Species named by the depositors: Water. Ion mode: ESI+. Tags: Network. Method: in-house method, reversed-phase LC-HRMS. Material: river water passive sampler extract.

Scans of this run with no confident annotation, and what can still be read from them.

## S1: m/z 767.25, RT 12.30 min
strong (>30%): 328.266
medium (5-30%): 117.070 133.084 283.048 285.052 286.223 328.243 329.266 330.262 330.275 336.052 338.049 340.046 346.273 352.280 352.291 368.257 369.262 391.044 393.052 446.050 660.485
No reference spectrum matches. Formula: undetermined. Small ions: 117.070 C9H9+.

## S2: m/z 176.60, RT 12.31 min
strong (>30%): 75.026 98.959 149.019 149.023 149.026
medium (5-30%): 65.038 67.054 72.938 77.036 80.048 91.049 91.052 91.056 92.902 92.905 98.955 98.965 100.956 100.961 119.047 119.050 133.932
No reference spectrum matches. Formula: undetermined.

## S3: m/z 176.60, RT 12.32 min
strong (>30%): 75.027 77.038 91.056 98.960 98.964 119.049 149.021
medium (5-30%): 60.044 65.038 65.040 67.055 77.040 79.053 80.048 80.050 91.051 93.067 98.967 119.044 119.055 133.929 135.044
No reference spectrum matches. Formula: undetermined.

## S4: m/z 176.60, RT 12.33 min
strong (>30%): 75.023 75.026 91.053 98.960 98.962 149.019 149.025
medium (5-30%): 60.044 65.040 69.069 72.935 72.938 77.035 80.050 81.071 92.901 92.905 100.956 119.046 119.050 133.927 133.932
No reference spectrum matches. Formula: undetermined.

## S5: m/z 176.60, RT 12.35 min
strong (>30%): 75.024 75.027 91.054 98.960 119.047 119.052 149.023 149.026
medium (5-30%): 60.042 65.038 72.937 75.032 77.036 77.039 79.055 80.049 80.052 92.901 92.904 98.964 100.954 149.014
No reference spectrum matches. Formula: undetermined.

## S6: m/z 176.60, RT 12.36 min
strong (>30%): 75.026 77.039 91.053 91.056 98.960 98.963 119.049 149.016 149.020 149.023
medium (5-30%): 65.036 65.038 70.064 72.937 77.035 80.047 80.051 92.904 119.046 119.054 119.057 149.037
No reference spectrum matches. Formula: undetermined.

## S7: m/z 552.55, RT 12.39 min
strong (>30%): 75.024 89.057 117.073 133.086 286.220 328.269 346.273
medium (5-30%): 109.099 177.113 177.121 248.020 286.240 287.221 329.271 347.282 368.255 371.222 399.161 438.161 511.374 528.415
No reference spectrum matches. Formula: undetermined. Small ions: 133.086 C6H13O3+. Commonly read as 133.086 (polyethylene glycol unit), though other structures fit.

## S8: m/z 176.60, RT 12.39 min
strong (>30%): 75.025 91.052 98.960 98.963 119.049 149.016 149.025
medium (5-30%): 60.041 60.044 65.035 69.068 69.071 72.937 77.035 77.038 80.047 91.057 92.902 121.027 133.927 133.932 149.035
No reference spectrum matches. Formula: undetermined.

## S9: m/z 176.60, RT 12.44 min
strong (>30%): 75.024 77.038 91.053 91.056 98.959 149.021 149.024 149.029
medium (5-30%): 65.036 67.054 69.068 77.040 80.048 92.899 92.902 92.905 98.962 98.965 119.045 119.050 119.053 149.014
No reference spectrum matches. Formula: undetermined.

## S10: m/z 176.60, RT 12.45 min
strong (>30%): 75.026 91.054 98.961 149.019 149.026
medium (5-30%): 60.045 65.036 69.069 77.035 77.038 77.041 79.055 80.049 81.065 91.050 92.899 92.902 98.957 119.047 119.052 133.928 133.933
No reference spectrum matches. Formula: undetermined.

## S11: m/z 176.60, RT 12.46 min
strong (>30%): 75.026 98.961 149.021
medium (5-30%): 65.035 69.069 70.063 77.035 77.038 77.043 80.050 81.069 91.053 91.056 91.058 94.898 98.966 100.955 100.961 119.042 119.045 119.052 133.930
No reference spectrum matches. Formula: undetermined.

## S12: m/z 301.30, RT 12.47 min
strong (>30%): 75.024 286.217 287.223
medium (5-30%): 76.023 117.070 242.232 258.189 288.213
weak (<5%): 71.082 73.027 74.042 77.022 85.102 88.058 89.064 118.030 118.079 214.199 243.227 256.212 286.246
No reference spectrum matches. Formula: undetermined.

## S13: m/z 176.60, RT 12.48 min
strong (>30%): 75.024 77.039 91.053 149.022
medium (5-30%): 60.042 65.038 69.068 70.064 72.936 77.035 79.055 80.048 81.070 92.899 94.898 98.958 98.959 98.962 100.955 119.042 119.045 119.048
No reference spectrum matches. Formula: undetermined.

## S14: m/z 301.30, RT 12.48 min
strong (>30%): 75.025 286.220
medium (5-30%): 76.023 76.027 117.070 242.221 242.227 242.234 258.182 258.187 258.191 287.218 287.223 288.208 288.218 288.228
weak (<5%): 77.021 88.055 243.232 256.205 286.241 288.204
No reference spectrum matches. Formula: undetermined.

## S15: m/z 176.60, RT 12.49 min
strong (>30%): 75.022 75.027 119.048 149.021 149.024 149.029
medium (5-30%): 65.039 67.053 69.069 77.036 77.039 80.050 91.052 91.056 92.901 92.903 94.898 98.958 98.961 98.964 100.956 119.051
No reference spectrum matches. Formula: undetermined.

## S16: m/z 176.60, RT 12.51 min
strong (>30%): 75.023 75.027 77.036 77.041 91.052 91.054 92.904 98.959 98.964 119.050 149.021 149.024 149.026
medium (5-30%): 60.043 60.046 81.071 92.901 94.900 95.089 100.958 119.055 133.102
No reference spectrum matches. Formula: undetermined.

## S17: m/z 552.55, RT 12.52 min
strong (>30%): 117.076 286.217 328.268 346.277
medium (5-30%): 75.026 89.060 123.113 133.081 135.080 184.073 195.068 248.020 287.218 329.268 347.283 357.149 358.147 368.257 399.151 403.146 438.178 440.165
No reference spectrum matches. Formula: undetermined. Small ions: 135.080 C9H11O+, 89.060 C4H9O2+.

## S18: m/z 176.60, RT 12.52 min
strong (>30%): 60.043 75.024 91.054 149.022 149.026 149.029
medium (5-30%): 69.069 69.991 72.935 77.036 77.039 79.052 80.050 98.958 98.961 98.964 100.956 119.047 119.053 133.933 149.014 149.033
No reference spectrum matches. Formula: undetermined.

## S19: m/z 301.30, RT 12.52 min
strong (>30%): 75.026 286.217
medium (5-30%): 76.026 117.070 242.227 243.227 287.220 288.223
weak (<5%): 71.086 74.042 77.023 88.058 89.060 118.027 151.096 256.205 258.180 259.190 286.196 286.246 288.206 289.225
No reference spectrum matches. Formula: undetermined.

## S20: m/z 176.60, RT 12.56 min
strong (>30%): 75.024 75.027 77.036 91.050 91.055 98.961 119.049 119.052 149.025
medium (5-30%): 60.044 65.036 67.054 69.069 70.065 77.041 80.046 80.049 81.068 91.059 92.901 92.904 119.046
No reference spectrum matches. Formula: undetermined.

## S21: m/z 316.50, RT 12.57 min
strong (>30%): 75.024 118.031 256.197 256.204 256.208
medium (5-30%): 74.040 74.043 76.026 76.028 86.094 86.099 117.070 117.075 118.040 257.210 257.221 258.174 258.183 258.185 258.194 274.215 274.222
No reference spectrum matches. Formula: undetermined.

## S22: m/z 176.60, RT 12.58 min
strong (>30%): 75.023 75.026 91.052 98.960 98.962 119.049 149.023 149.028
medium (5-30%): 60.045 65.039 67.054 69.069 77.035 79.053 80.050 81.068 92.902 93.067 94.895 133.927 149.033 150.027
Likely inorganic or metal-containing ion. A better scan would help confirm this. Estimated probability 0.78.
